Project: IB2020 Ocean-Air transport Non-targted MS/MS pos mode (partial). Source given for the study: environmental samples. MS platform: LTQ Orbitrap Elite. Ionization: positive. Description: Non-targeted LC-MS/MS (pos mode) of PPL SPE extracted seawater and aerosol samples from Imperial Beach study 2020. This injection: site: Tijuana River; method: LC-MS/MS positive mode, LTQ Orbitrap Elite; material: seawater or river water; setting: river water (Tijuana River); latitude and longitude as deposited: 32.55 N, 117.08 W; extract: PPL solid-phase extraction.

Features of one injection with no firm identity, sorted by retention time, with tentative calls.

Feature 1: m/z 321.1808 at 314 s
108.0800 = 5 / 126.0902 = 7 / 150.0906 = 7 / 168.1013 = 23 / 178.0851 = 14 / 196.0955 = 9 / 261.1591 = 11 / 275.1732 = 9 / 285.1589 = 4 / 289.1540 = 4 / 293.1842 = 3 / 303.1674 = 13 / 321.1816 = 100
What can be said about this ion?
Losses from the precursor: CH4O to 289.1540, 2 H2O to 285.1589, CH2O2 to 275.1732, C2H4O2 to 261.1591. By mass alone: 168.1013 C9H14NO2+, 150.0906 C9H12NO+, 108.0800 C7H10N+. Formula: undetermined. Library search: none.

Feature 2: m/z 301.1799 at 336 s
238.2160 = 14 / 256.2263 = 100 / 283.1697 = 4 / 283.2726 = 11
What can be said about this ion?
Ion formula probably C19H25O3+. A better scan would help confirm this.

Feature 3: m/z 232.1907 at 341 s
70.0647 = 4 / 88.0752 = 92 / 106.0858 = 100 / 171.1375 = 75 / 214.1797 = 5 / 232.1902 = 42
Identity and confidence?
[M+H]+ of C12H25NO3, probably N,N-bis(2-hydroxyethyl)octanamide, CCCCCCCC(=O)N(CCO)CCO. Estimated probability 0.78.
Possible structures for C12H25NO3 [M+H]+ (probability): N,N-bis(2-hydroxyethyl)octanamide, CCCCCCCC(=O)N(CCO)CCO 78% | none of these 22%
Peak assignments: 232.1902 precursor | 214.1797 C12H24NO2+ (loss of H2O) | 171.1375 C10H19O2+ (loss of C2H7NO) | 106.0858 C4H12NO2+ (loss of C8H14O) | 88.0752 C4H10NO+ (loss of C8H16O2) | 70.0647 C4H8N+ (loss of C8H18O3)

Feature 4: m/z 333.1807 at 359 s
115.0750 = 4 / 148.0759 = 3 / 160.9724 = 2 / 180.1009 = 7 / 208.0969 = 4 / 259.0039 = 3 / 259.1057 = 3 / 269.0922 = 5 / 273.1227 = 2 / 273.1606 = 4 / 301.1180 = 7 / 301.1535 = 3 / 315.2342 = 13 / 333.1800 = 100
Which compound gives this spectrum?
The ion is C18H25N2O4+. A better scan would help confirm this.

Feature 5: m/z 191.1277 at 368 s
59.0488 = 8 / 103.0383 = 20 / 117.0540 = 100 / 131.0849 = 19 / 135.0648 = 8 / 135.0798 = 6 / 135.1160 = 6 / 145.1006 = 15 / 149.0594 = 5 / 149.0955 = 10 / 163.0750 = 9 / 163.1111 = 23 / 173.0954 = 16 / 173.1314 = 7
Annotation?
Ion formula probably C9H19O4+. This spectrum alone may not be enough to confirm it. Estimated probability 0.77.
Peak assignments: 135.0648 C5H11O4+ (loss of C4H8) | 117.0540 C5H9O3+ (loss of C4H10O) | 103.0383 C4H7O3+ (loss of C5H12O) | 59.0488 C3H7O+ (loss of C6H12O3)

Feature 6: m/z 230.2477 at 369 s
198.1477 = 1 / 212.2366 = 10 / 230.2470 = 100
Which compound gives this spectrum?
C14H32NO+; most likely C14H31NO as [M+H]+. No structure assigned. A better scan would help confirm this. Estimated probability 0.91.
Peak assignments: 230.2470 precursor | 212.2366 C14H30N+ (loss of H2O)

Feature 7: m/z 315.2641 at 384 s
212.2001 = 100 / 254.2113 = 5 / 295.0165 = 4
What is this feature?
Ion formula probably C17H35N2O3+. Estimated probability 0.55.
Peak assignments: 212.2001 C13H26NO+ (loss of C4H9NO2)

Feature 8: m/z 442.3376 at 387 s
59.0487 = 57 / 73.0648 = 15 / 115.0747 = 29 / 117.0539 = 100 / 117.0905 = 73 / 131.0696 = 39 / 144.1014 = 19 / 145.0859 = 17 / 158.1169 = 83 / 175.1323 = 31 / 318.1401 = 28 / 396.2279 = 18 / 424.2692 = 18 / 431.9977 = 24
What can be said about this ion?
Ion formula probably C21H48NO8+. Estimated probability 0.81.
Peak assignments: 175.1323 C9H19O3+ | 158.1169 C8H16NO2+ | 145.0859 C7H13O3+ | 131.0696 C6H11O3+ | 117.0905 C6H13O2+ | 117.0539 C5H9O3+ | 115.0747 C6H11O2+ | 73.0648 C4H9O+ | 59.0487 C3H7O+

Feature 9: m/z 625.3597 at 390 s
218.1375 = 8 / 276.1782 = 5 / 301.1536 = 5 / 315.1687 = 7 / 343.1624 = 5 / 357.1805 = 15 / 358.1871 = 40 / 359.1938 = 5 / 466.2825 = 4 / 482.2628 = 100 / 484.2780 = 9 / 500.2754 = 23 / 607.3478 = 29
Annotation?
C34H49N4O7+; most likely C34H48N4O7 as [M+H]+. No structure assigned. Estimated probability 0.85.
Peak assignments: 607.3478 C34H47N4O6+ (loss of H2O) | 500.2754 C29H40O7+• | 484.2780 C27H38N3O5+ (loss of C7H11NO2) | 482.2628 C27H36N3O5+ (loss of C7H13NO2) | 466.2825 C31H36N3O+ (loss of C3H13NO6) | 359.1938 C20H27N2O4+ | 358.1871 C20H26N2O4+• | 357.1805 C20H25N2O4+ | 315.1687 C18H23N2O3+ | 301.1536 C17H21N2O3+ | 218.1375 C10H20NO4+

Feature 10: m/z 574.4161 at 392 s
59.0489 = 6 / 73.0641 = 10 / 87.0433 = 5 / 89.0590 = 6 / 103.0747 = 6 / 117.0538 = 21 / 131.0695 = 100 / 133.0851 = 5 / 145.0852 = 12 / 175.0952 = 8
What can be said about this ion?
C27H60NO11+; most likely C27H56O11 as [M+NH4]+. No structure assigned. Estimated probability 0.82.
Possible structures for C27H56O11 [M+NH4]+ (probability): CCCCCCCOCCOCCOCCOCCOCCOCCOCCOCCOCCOCCO 18% | CCCCCCOCCOCCOCCOCCOCCOCCOCCOCCOCCOCCOC 4% | none of these 78%
Peak assignments: 175.0952 C8H15O4+ | 145.0852 C7H13O3+ | 133.0851 C6H13O3+ | 131.0695 C6H11O3+ | 117.0538 C5H9O3+ | 103.0747 C5H11O2+ | 89.0590 C4H9O2+ | 87.0433 C4H7O2+ | 73.0641 C4H9O+ | 59.0489 C3H7O+

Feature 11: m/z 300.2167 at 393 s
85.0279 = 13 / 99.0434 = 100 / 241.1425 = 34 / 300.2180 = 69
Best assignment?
Losses from the precursor: C3H9N to 241.1425. Formula candidates: C16H30NO4+ (score 0.90, explains 80%). Top candidate: [M+H]+ of C16H29NO4. If C16H30NO4+: assigned ions: 241.1425 C13H21O4+, 99.0434 C5H7O2+, 85.0279 C4H5O2+. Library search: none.

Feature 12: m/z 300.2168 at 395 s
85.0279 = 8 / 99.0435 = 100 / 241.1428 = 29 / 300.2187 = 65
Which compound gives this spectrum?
Losses from the precursor: C3H9N to 241.1428. Formula candidates: C16H30NO4+ (score 0.88, explains 72%). If C16H30NO4+: peaks explained: 241.1428 C13H21O4+, 99.0435 C5H7O2+, 85.0279 C4H5O2+. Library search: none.

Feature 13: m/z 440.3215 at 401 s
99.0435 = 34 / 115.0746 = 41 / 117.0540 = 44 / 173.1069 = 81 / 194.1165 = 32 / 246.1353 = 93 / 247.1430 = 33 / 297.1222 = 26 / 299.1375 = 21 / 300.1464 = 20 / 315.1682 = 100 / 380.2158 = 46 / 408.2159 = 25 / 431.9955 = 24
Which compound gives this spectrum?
The ion is C21H46NO8+. A better scan would help confirm this.

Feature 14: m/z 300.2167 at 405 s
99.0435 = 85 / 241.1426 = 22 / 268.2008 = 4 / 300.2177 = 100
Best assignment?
Losses from the precursor: C3H9N to 241.1426. Formula candidates: C16H30NO4+ (score 0.79, explains 83%). If C16H30NO4+: assigned ions: 241.1426 C13H21O4+, 99.0435 C5H7O2+. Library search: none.

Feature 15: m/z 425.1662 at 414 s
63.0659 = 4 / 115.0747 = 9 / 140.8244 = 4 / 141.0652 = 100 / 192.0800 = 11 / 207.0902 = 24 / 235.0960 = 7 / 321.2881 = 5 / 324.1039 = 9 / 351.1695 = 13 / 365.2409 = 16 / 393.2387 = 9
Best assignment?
By mass alone: 141.0652 C6H9N2O2+, 115.0747 C6H11O2+. Formula candidates: C21H30ClN2O3S+ (score 0.17, explains 70%). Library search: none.

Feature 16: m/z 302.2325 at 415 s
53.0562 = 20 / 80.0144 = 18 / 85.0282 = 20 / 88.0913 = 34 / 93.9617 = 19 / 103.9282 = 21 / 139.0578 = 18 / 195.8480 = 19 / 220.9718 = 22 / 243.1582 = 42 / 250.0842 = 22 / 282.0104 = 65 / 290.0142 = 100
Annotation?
Ion formula probably C16H32NO4+. A better scan would help confirm this.

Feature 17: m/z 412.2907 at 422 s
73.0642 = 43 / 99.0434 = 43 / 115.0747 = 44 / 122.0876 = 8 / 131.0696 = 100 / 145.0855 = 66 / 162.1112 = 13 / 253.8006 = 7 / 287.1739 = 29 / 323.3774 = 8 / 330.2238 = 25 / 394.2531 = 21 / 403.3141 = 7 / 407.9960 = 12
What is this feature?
C19H42NO8+; most likely C19H38O8 as [M+NH4]+. No structure assigned. A better scan would help confirm this. Estimated probability 0.78.
Peak assignments: 162.1112 C7H16NO3+ | 145.0855 C7H13O3+ | 131.0696 C6H11O3+ | 115.0747 C6H11O2+ | 99.0434 C5H7O2+ | 73.0642 C4H9O+

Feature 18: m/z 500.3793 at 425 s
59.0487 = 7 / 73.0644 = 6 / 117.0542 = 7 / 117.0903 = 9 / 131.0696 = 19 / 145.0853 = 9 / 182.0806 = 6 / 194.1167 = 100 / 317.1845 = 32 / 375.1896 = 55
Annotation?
The ion is C24H54NO9+. A better scan would help confirm this. Estimated probability 0.96.
Peak assignments: 194.1167 C11H16NO2+ | 182.0806 C9H12NO3+ | 145.0853 C7H13O3+ | 131.0696 C6H11O3+ | 117.0903 C6H13O2+ | 117.0542 C5H9O3+ | 73.0644 C4H9O+ | 59.0487 C3H7O+

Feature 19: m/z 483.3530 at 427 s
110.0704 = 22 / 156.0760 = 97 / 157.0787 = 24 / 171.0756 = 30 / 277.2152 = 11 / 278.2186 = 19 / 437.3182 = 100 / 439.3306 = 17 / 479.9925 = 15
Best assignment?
Ion formula probably C24H51O9+. A better scan would help confirm this.

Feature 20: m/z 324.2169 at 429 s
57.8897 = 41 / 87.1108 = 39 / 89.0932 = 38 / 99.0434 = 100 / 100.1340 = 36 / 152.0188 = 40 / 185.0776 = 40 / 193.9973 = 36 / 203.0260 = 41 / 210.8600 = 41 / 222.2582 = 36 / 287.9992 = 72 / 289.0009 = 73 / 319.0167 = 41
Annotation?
The ion is C18H30NO4+.

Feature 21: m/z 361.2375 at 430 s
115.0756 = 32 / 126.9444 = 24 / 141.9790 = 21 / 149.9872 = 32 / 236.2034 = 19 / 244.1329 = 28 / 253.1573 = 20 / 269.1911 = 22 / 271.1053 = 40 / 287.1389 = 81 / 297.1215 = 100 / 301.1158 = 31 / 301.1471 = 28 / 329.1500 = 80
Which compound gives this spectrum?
The ion is C22H33O4+. A better scan would help confirm this.

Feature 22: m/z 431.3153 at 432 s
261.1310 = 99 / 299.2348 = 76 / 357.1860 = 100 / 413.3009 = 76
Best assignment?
Ion formula probably C27H43O4+.

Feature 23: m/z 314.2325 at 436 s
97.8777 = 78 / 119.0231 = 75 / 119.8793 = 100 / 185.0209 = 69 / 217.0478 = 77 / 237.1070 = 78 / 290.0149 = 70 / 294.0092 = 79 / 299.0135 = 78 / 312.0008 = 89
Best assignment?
The ion is C17H32NO4+. A better scan would help confirm this.

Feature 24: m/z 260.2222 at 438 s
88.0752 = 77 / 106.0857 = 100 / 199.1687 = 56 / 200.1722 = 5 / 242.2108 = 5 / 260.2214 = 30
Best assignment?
[M+H]+ of C14H29NO3, probably N,N-bis(2-hydroxyethyl)decanamide, CCCCCCCCCC(=O)N(CCO)CCO. Estimated probability 0.77.
Possible structures for C14H29NO3 [M+H]+ (probability): N,N-bis(2-hydroxyethyl)decanamide, CCCCCCCCCC(=O)N(CCO)CCO 77% | none of these 23%
Peak assignments: 260.2214 precursor | 242.2108 C14H28NO2+ (loss of H2O) | 199.1687 C12H23O2+ (loss of C2H7NO) | 106.0857 C4H12NO2+ (loss of C10H18O) | 88.0752 C4H10NO+ (loss of C10H20O2)

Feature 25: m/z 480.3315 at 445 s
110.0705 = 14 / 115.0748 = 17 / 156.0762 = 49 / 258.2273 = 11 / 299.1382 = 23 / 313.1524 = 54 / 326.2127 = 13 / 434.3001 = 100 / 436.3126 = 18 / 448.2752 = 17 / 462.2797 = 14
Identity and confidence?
The ion is C27H46NO6+. A better scan would help confirm this.

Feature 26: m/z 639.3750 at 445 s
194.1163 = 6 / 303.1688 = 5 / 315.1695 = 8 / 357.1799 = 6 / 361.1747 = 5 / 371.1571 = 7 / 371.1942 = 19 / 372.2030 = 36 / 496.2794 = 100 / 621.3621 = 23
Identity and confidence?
Ion formula probably C35H51N4O7+. Estimated probability 0.68.
Peak assignments: 621.3621 C35H49N4O6+ (loss of H2O) | 496.2794 C28H38N3O5+ (loss of C7H13NO2) | 372.2030 C21H28N2O4+• | 371.1942 C21H27N2O4+ | 361.1747 C19H25N2O5+ | 357.1799 C20H25N2O4+ | 315.1695 C18H23N2O3+ | 303.1688 C17H23N2O3+ | 194.1163 C11H16NO2+

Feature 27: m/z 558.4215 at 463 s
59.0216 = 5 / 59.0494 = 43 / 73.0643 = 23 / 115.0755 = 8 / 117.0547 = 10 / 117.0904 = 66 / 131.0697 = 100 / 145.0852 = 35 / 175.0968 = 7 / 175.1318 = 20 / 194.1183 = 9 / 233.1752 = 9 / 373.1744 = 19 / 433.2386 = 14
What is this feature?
[M+NH4]+ of C27H56O10; a weak lead is PPG (9), CC(O)COC(C)COC(C)COC(C)COC(C)COC(C)COC(C)COC(C)COC(C)CO or something close to it. Estimated probability 0.66.
Possible structures for C27H56O10 [M+NH4]+ (probability): PPG (9), CC(O)COC(C)COC(C)COC(C)COC(C)COC(C)COC(C)COC(C)COC(C)CO 46% | none of these 54%
Peak assignments: 175.1318 C9H19O3+ | 145.0852 C7H13O3+ | 131.0697 C6H11O3+ | 117.0904 C6H13O2+ | 117.0547 C5H9O3+ | 115.0755 C6H11O2+ | 73.0643 C4H9O+ | 59.0494 C3H7O+

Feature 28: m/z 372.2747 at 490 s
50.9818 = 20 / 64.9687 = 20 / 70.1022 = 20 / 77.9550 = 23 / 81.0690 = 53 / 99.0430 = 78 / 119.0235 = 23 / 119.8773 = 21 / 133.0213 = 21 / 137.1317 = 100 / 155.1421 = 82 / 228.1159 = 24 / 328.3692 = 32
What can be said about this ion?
Ion formula probably C20H38NO5+. Estimated probability 0.82.
Peak assignments: 155.1421 C10H19O+ | 137.1317 C10H17+ | 99.0430 C5H7O2+ | 81.0690 C6H9+

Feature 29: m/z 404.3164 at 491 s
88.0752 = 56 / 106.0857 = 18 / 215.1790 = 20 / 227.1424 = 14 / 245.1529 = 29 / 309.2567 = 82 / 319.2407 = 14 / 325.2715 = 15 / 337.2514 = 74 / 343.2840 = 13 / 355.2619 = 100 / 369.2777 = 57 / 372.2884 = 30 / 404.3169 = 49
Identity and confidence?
[M+H]+ of C25H41NO3; a weak lead is COC(=O)CCC(C)C1CCC2C3CCC4CC(N)CCC4(C)C3CC(=O)C12C or something close to it. Estimated probability 0.51.
Possible structures (probability): COC(=O)CCC(C)C1CCC2C3CCC4CC(N)CCC4(C)C3CC(=O)C12C as [M+H]+ 37% | COC(=O)CCC(C)C1CCC2C3CCC4CCCCC4(C)C3=CC(=O)C12C as [M+NH4]+ 9% | none of these 54%
Peak assignments: 404.3169 precursor | 372.2884 C24H38NO2+ (loss of CH4O) | 369.2777 C25H37O2+ (loss of H2O + NH3) | 355.2619 C24H35O2+ (loss of CH7NO) | 337.2514 C24H33O+ (loss of CH9NO2) | 325.2715 C20H37O3+ (loss of C5H5N) | 319.2407 C24H31+ (loss of CH11NO3) | 309.2567 C23H33+ (loss of C2H9NO3) | 245.1529 C16H21O2+ (loss of C9H21NO) | 215.1790 C16H23+ (loss of C9H19NO3) | 106.0857 C4H12NO2+ | 88.0752 C4H10NO+
